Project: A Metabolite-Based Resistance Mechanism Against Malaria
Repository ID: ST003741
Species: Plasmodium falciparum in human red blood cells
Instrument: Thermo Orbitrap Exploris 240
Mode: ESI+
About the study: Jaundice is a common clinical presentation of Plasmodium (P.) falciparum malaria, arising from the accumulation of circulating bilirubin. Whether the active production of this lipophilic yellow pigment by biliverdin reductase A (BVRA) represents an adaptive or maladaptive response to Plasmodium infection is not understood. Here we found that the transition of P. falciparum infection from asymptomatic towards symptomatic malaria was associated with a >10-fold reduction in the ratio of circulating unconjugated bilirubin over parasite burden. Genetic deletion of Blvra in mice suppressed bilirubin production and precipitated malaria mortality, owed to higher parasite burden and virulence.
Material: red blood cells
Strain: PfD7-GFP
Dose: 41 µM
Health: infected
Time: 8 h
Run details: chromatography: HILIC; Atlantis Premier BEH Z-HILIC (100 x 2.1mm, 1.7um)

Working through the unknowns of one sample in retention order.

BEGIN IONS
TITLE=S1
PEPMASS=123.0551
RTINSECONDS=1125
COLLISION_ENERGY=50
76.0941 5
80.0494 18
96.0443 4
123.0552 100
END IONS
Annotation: Losses from the precursor: HCN to 96.0443, HNCO to 80.0494. Fragments: 96.0443 C5H6NO+, 80.0494 C5H6N+. C6H7N2O+; most likely C6H6N2O as [M+H]+. No structure assigned. Confidence 0.85.
Ranked candidates for C6H6N2O [M+H]+: Nicotinamide, NC(=O)c1cccnc1 0.49; Isonicotinamide, NC(=O)c1ccncc1 0.15; CC1=NNC(=O)C12C=C2 (in silico) 0.03; other 0.33

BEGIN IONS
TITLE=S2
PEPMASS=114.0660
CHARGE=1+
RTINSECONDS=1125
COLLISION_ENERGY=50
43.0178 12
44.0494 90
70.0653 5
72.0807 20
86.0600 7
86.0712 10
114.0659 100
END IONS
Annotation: Losses from the precursor: CO to 86.0712. Main product ions: 86.0712 C3H8N3+, 44.0494 C2H6N+, 43.0178 C2H3O+. Likely Creatinine, CN1CC(=O)NC1=N (C4H7N3O, [M+H]+). Confidence 0.87.
Ranked candidates for C4H7N3O [M+H]+: Creatinine, CN1CC(=O)NC1=N 0.87; other 0.13

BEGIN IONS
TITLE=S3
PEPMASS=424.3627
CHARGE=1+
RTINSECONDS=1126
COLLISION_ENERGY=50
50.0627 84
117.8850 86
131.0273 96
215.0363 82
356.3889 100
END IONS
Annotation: Ion formula probably C22H50NO6+. A better scan would help confirm this. Some main peaks are unassigned, so the spectrum may be mixed.

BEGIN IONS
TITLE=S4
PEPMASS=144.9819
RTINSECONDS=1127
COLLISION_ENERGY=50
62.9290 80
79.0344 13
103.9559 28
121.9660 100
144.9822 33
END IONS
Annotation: Likely inorganic or metal-containing ion. Confidence 0.65.

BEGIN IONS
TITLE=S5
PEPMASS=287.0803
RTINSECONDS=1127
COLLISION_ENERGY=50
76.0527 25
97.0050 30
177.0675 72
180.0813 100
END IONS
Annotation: Ion formula probably C9H21O6P2+. A better scan would help confirm this. Confidence 0.81.

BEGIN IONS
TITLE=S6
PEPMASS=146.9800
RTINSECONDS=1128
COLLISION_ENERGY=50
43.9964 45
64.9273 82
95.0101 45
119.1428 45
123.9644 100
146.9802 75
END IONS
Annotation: Likely inorganic or metal-containing ion. A better scan would help confirm this. Confidence 0.78.

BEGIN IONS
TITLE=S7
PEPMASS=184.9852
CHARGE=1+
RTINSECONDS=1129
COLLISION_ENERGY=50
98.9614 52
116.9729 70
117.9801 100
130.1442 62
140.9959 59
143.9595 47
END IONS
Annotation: Likely inorganic or metal-containing ion. Confidence 0.80.

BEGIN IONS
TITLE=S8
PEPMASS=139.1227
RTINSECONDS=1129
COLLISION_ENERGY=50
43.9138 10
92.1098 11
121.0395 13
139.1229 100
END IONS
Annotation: Composition C8H15N2+; not identified further. A better scan would help confirm this.

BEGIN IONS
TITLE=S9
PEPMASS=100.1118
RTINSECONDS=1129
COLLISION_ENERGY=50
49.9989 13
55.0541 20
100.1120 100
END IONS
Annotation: Losses from the precursor: C2H7N to 55.0541. Composition C6H14N+; not identified further. A better scan would help confirm this. Confidence 0.98.

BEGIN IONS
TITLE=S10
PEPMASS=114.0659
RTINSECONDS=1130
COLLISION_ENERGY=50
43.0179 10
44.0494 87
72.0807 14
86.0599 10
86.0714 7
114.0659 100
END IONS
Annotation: Main product ions: 44.0494 C2H6N+, 43.0179 C2H3O+. Likely Creatinine, CN1CC(=O)NC1=N (C4H7N3O, [M+H]+). Confidence 0.87.
Ranked candidates for C4H7N3O [M+H]+: Creatinine, CN1CC(=O)NC1=N 0.87; other 0.13

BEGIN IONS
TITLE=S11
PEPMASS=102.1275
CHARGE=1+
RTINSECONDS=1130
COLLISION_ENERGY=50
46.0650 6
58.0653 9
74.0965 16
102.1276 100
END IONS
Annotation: Losses from the precursor: C2H4 to 74.0965, C4H8 to 46.0650. Peaks explained: 74.0965 C4H12N+, 58.0653 C3H8N+, 46.0650 C2H8N+. Likely Triethylamine, CCN(CC)CC (C6H15N, [M+H]+). Confidence 0.71.
Ranked candidates for C6H15N [M+H]+: Triethylamine, CCN(CC)CC 0.71; other 0.29

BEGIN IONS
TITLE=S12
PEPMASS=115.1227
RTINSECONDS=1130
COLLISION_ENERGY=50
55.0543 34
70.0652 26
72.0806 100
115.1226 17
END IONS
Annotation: Losses from the precursor: C2H7N to 70.0652. Main product ions: 72.0806 C4H10N+, 70.0652 C4H8N+, 55.0543 C4H7+. C6H15N2+; most likely C6H14N2 as [M+H]+. No structure assigned. Confidence 0.74.
Ranked candidates for C6H14N2 [M+H]+: 2,4,5-trimethylimidazolidine, CC1NC(C)C(C)N1 0.05; 2-methyl-1,3-diazepane, CC1NCCCCN1 0.04; N'-ethenylbutane-1,4-diamine, C=CNCCCCN 0.04; 2-(aziridin-1-yl)-2-methylpropan-1-amine, CC(C)(CN)N1CC1 0.03; other 0.84

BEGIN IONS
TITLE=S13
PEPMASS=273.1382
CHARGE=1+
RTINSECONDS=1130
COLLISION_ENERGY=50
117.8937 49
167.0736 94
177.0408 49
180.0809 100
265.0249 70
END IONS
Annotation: Ion formula probably C19H17N2+. Confidence 0.51.
Ranked candidates for C19H16N2 [M+H]+: N,N'-diphenylbenzenecarboximidamide, c1ccc(N=C(Nc2ccccc2)c2ccccc2)cc1 0.27; N-(benzhydrylideneamino)aniline, c1ccc(NN=C(c2ccccc2)c2ccccc2)cc1 0.04; other 0.69

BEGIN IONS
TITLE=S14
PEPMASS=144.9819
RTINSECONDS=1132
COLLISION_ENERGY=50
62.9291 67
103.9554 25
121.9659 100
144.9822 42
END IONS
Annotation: Likely inorganic or metal-containing ion. A better scan would help confirm this. Confidence 0.78.

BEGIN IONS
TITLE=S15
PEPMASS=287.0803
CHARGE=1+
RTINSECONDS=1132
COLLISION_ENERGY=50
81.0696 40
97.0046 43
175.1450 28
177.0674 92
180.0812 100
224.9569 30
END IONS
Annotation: Assigned ions: 177.0674 C7H14O3P+, 97.0046 CH6O3P+, 81.0696 C6H9+. C9H21O6P2+; most likely C9H20O6P2 as [M+H]+. No structure assigned. Confidence 0.72.
Ranked candidates for C9H20O6P2 [M+H]+: CCC1(COP(C)(=O)OC)COP(C)(=O)OC1 0.31; other 0.69
